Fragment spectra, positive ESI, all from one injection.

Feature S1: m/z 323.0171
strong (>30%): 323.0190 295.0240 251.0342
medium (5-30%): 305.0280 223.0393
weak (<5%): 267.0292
Precursor loses CO to 295.0240. Formula candidates: C9H11N2O9S+ (88% of fragment height); C11H8N4O6P+ (88% of fragment height). RT 1089 s.

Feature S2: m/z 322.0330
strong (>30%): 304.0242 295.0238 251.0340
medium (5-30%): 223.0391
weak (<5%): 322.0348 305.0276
Precursor loses H2O to 304.0242, HCN to 295.0238. Formula candidates: C9H12N3O8S+ (95% of fragment height). Top candidate: [M+H]+ of C9H11N3O8S. RT 1093 s.

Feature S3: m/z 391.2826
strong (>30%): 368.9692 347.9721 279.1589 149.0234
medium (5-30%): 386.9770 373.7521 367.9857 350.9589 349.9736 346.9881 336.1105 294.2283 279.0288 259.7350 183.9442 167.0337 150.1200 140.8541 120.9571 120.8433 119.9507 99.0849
The ion is C24H39O4+. Much of the strong signal is not assigned to this ion. RT 1101 s.

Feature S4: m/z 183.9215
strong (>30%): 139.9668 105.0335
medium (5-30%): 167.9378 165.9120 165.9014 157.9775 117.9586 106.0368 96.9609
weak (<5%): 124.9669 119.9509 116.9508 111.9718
Reads as inorganic or metal-containing ion. RT 1105 s.

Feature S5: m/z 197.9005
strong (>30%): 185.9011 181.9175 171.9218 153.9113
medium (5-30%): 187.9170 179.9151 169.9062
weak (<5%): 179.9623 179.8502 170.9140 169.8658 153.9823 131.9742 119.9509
Reads as inorganic or metal-containing ion. RT 1126 s.

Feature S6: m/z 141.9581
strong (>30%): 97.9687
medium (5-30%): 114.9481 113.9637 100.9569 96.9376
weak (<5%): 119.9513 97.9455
Reads as inorganic or metal-containing ion. RT 1126 s.

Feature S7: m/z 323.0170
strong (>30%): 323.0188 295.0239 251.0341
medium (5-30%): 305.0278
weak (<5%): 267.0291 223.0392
Precursor loses CO to 295.0239. Formula candidates: C9H11N2O9S+ (88% of fragment height); C11H8N4O6P+ (88% of fragment height). RT 1151 s.

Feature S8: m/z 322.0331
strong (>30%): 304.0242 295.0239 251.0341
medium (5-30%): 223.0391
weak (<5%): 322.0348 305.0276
Precursor loses H2O to 304.0242, HCN to 295.0239. Formula candidates: C9H12N3O8S+ (95% of fragment height). Top candidate: [M+H]+ of C9H11N3O8S. RT 1155 s.

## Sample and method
Source given for the study: environmental samples
Acquired on: LTQ Orbitrap Velos Pro
Sample metadata: microcosm type: biotic; treatment: DBNPA biocide; time: day 21; material: stream water; setting: Laurel stream; health: hydraulic fracturing impacted
Title: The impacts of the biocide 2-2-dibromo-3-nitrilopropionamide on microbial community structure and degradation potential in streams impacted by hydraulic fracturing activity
Tags: DBNPA, small molecule, bromine, stream water, fracking, metabolite
